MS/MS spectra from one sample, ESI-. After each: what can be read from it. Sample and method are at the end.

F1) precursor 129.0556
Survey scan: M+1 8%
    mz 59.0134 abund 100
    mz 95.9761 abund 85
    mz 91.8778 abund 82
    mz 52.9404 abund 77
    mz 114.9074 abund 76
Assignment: The ion is C6H9O3-. This scan alone may not settle the call. Some main peaks are unassigned, so the spectrum may be mixed. Observed at 16.2 min. CE 35.

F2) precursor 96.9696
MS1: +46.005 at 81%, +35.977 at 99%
    mz 60.9928 abund 100 = CHO3- (HCl lost)
    mz 78.9587 abund 60 = CClO2- (H2O lost)
    mz 62.0185 abund 9
    mz 64.0395 abund 9
    mz 70.0299 abund 8
Assignment: Best ion formula, uncertain: CH2ClO3-. This scan alone may not settle the call. Observed at 16.2 min. CE 35.

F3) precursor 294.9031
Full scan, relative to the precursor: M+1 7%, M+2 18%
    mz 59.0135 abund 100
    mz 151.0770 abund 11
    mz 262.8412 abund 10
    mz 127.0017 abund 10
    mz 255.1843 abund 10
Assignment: Probably not a sample metabolite as such: salt cluster ion, C4H6O8ClK2-. This scan alone may not settle the call. Observed at 16.2 min. CE 35.

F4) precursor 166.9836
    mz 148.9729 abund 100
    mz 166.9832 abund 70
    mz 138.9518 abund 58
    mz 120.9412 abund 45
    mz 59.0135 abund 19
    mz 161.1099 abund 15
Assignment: Reads as inorganic or metal-containing ion. Observed at 16.2 min. CE 35.

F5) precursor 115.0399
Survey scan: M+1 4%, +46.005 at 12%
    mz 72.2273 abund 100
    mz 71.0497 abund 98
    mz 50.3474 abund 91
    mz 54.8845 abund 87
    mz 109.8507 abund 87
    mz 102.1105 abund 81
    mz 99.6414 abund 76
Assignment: The ion is C5H7O3-. This scan alone may not settle the call. Some main peaks are unassigned, so the spectrum may be mixed. Observed at 16.2 min. CE 35.

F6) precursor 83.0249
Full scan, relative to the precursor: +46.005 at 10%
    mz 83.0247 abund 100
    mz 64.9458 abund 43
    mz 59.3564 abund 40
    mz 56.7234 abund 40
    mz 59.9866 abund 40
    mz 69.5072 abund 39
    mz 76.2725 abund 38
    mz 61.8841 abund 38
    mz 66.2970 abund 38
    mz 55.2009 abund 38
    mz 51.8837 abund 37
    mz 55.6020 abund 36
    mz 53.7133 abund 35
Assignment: Best ion formula, uncertain: C3H3N2O-. This scan alone may not settle the call. Some main peaks are unassigned, so the spectrum may be mixed. Observed at 16.2 min. CE 35.

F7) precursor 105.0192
    mz 59.0135 abund 100 = C2H3O2- (CH2O2 lost)
Assignment: Best ion formula, uncertain: C3H5O4-. Observed at 16.2 min. CE 35.

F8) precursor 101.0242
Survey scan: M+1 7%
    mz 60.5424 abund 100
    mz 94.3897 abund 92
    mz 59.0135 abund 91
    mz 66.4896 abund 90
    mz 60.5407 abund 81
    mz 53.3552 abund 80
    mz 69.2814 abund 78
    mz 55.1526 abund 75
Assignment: The ion is C4H5O3-. This scan alone may not settle the call. Some main peaks are unassigned, so the spectrum may be mixed. Observed at 16.2 min. CE 35.

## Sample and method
Sample origin: Vibrio cholerae
Acquired on: Thermo Fusion Orbitrap
Run details: strain: N16961 background; genotype: wild type; material: bacterial cells; method: hilic neg; sample source: Bacterial origin
Data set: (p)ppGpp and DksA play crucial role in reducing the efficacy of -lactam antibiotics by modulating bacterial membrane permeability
